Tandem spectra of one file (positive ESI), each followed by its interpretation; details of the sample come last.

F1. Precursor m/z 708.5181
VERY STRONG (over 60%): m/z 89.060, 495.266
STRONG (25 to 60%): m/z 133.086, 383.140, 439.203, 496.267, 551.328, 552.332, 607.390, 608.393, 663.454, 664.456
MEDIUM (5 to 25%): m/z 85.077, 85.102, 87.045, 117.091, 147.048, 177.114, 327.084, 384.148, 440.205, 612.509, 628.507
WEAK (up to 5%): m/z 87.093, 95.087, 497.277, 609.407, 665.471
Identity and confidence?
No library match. No confident formula. Small ions: 133.086 C6H13O3+, 117.091 C6H13O2+, 89.060 C4H9O2+. Observed at 368 s.

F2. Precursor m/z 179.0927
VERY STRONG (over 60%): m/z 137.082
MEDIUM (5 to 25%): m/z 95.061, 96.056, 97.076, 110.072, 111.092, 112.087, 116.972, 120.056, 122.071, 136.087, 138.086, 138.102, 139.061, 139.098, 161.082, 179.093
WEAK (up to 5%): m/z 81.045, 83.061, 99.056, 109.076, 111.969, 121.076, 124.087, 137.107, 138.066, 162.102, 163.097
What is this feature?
Likely formula C8H10N4O ([M+H]+, ion C8H11N4O+). Observed at 367 s.

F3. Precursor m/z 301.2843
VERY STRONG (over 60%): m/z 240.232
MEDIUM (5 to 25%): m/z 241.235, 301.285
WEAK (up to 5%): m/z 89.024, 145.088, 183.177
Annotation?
[M+H]+ of C17H36N2O2; a weak lead is lauramidopropyl dimethylamine oxide, CCCCCCCCCCCC(=O)NCCC[N+](C)(C)[O-] or something close to it. Class: Fatty Acyls. Observed at 370 s.
Candidates for C17H36N2O2 [M+H]+, with the chance of each: lauramidopropyl dimethylamine oxide, CCCCCCCCCCCC(=O)NCCC[N+](C)(C)[O-]: 36%; none of these: 64%

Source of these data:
Listed for the study as a whole: Homo sapiens, environmental samples
Acquired on: Orbitrap (Q-Exactive)
Study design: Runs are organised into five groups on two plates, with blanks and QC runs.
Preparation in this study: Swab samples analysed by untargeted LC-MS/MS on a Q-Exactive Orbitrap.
Material: swab
